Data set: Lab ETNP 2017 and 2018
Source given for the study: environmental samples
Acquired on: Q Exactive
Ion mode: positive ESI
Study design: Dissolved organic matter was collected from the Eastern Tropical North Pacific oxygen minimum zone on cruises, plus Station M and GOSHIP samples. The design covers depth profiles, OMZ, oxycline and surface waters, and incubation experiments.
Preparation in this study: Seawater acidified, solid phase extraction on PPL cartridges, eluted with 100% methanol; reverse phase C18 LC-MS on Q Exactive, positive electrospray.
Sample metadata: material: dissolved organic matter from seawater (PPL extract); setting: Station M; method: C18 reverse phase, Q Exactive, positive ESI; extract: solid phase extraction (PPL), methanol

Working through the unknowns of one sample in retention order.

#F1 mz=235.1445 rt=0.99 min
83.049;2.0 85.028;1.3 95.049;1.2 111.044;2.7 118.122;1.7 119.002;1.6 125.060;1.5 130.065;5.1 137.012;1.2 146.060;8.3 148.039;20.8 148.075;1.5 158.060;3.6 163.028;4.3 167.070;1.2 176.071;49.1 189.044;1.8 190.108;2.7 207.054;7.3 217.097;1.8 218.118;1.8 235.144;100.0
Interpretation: C13H19N2O2+; most likely C13H19N2O2 as [M]+. No structure assigned. Confidence 0.80.
Assigned peaks: 83.049 = C5H7O+ loss of C8H12N2O; 111.044 = C6H7O2+ loss of C7H12N2; 130.065 = C9H8N+ loss of C4H11NO2; 146.060 = C9H8NO+ loss of C4H11NO; 148.039 = C8H6NO2+ loss of C5H13N; 158.060 = C10H8NO+ loss of C3H11NO; 176.071 = C10H10NO2+ loss of C3H9N; 235.144 = C13H19N2O2+ (precursor)
Chance of each structure for C13H19N2O2 [M]+: C[N+](C)(C)CCC1(O)C(=O)Nc2ccccc21 (in silico) 0.18; not listed 0.82

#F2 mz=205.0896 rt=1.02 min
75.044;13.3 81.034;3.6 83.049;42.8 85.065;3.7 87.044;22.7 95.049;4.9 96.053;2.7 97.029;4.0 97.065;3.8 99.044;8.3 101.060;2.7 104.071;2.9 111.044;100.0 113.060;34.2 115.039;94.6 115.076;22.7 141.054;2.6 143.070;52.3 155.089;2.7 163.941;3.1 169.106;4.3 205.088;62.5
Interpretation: Best ion formula, uncertain: C9H17O3S+. Confidence 0.60.
Assigned peaks: 75.044 = C3H7O2+ loss of C6H10OS; 83.049 = C5H7O+ loss of C4H10O2S; 87.044 = C4H7O2+ loss of C5H10OS; 95.049 = C6H7O+ loss of C3H10O2S; 99.044 = C5H7O2+ loss of C4H10OS; 111.044 = C6H7O2+ loss of C3H10OS; 113.060 = C6H9O2+ loss of C3H8OS; 115.039 = C5H7O3+ loss of C4H10S; 115.076 = C6H11O2+ loss of C3H6OS; 143.070 = C7H11O3+ loss of C2H6S; 205.088 = C9H17O3S+ (precursor)
Chance of each structure for C9H17O3S [M]+: COC(=O)CCC(=O)CC[S+](C)C (in silico) 0.14; not listed 0.86

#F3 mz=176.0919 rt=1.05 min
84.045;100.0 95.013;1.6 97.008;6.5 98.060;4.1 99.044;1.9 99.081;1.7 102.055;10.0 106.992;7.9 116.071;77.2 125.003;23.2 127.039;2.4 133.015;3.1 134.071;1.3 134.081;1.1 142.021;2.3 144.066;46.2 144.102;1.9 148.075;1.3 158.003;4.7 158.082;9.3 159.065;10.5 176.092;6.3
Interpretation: Tentatively dimethyl 2-aminopentanedioate, COC(=O)CCC(N)C(=O)OC (C7H13NO4, [M+H]+). Likely class: Carboxylic acids and derivatives. Confidence 0.69.
Assigned peaks: 84.045 = C4H6NO+ loss of C3H8O3; 98.060 = C5H8NO+ loss of C2H6O3; 102.055 = C4H8NO2+ loss of C3H6O2; 116.071 = C5H10NO2+ loss of C2H4O2; 144.066 = C6H10NO3+ loss of CH4O; 158.082 = C7H12NO3+ loss of H2O; 159.065 = C7H11O4+ loss of NH3; 176.092 = C7H14NO4+ (precursor)
Chance of each structure for C7H13NO4 [M+H]+: dimethyl 2-aminopentanedioate, COC(=O)CCC(N)C(=O)OC 0.69; not listed 0.31

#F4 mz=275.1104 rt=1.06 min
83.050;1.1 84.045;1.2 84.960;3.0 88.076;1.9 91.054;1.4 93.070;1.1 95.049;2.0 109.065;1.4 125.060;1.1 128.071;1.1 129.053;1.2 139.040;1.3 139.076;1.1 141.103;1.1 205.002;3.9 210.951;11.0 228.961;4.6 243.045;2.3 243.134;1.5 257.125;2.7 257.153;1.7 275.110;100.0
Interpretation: Best ion formula, uncertain: C10H20NaO7+. A better scan would help confirm this.

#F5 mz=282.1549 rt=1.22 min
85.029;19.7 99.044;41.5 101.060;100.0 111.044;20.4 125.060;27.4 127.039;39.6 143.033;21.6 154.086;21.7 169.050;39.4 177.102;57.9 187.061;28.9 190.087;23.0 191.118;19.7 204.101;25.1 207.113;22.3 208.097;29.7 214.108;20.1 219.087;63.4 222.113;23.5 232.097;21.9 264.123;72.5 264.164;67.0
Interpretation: Best ion formula, uncertain: C11H24NO7+. Another ion of the same compound would help confirm this. Confidence 0.88.
Assigned peaks: 85.029 = C4H5O2+ loss of C7H19NO5; 99.044 = C5H7O2+ loss of C6H17NO5; 101.060 = C5H9O2+ loss of C6H15NO5; 111.044 = C6H7O2+ loss of C5H17NO5; 125.060 = C7H9O2+ loss of C4H15NO5; 127.039 = C6H7O3+ loss of C5H17NO4; 143.033 = C6H7O4+ loss of C5H17NO3; 154.086 = C8H12NO2+ loss of C3H12O5; 169.050 = C8H9O4+ loss of C3H15NO3; 187.061 = C8H11O5+ loss of C3H13NO2; 214.108 = C10H16NO4+ loss of CH8O3; 219.087 = C9H15O6+ loss of C2H9NO

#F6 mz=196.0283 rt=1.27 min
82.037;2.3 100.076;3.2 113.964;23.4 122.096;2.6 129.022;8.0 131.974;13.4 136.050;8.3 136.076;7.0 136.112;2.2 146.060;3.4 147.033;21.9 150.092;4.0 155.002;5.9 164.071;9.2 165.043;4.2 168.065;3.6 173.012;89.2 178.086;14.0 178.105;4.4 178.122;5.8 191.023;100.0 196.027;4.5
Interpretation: Reads as calcium adduct ion (CaC7H10NO3+). Confidence 0.83.

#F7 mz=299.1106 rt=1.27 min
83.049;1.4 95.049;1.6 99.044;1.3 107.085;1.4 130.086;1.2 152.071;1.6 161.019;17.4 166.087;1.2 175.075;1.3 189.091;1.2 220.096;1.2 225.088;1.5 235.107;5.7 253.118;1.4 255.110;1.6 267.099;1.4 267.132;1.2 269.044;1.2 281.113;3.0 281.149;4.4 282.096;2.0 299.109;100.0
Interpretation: Ion formula C12H20NaO7+; adduct and structure open. Another ion of the same compound would help confirm this.

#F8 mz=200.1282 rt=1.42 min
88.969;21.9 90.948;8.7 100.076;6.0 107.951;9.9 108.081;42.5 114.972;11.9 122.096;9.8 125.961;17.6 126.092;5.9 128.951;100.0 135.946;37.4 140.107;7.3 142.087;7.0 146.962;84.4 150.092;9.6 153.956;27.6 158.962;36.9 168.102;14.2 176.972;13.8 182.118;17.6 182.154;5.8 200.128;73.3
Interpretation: Reads as inorganic or metal-containing ion. Confidence 0.80.
